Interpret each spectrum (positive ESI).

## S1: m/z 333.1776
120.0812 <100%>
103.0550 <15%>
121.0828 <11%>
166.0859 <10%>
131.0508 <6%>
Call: Best ion formula, uncertain: C13H25N4O6+. The call may need more than this one scan. Estimated probability 0.56. RT 1.2 min.

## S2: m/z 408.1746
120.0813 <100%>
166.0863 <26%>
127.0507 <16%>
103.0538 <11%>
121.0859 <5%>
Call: Assigned ions: 166.0863 C9H12NO2+, 127.0507 C5H7N2O2+, 120.0813 C8H10N+, 103.0538 C8H7+. C19H26N3O7+; most likely C19H25N3O7 as [M+H]+. No structure assigned. Estimated probability 0.76. RT 1.2 min.

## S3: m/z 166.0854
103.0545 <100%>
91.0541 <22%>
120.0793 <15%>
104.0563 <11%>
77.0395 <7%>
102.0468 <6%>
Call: Losses from the precursor: CH2O2 to 120.0793, C2H5NO2 to 91.0541. Fragments: 120.0793 C8H10N+, 103.0545 C8H7+, 91.0541 C7H7+, 77.0395 C6H5+. Tentatively Phenylalanine, NC(Cc1ccccc1)C(=O)O (C9H11NO2, [M+H]+). Estimated probability 0.68. RT 1.7 min.
Candidates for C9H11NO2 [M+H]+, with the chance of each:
  Phenylalanine, NC(Cc1ccccc1)C(=O)O: 0.68
  other: 0.32

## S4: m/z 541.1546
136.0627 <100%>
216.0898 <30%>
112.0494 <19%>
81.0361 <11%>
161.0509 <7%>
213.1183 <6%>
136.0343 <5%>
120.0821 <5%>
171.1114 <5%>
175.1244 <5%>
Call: Best ion formula, uncertain: C19H26N8O9P+. Estimated probability 0.59. RT 2.4 min.
Candidates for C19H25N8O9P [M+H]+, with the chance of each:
  dCpdA, N=c1ccn(C2CC(OP(=O)(O)OCC3OC(n4cnc5c(N)ncnc54)CC3O)C(CO)O2)c(O)n1: 0.35
  dApdC, Nc1ccn(C2CC(O)C(COP(=O)(O)OC3CC(n4cnc5c(N)ncnc54)OC3CO)O2)c(=O)n1: 0.09
  other: 0.56

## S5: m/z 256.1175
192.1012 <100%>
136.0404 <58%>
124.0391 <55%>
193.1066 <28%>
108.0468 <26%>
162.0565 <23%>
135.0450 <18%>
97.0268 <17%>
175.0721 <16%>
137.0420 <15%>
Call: Losses from the precursor: CH2O2 + H2O to 192.1012. Best ion formula, uncertain: C12H18NO5+. Estimated probability 0.55. RT 2.7 min.

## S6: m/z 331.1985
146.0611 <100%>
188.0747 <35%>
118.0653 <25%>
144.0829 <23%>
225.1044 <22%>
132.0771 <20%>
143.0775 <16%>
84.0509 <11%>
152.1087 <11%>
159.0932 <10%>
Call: C19H27N2O3+; most likely C19H26N2O3 as [M+H]+. No structure assigned. Estimated probability 0.80. RT 3.1 min.

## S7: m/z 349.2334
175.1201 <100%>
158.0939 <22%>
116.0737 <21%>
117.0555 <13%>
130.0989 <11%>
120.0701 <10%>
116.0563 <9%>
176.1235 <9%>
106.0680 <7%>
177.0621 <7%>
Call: Best ion formula, uncertain: C12H29N8O4+. This scan alone may not settle the call. Estimated probability 0.64. RT 3.4 min.

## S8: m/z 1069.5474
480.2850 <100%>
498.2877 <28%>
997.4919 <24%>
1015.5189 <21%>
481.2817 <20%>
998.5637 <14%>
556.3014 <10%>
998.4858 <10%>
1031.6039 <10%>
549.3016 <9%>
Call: Losses from the precursor: 3 H2O to 1015.5189. Best ion formula, uncertain: C52H90KN2O14S2+. This ion alone may not settle the call. Estimated probability 0.80. RT 4.0 min.

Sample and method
Organism: Mus musculus
Mass spectrometer: maXis
Material: ileum
Health: healthy
Background: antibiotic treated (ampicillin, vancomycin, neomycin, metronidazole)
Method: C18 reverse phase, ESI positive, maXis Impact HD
Treatment: gavage of Tyrosocholic acid
Extract: methanol-water (7:3)
Study: Antibiotic Mice All Tissue
Tags: Antibiotics, Bile Acids, Mice tissue
Repository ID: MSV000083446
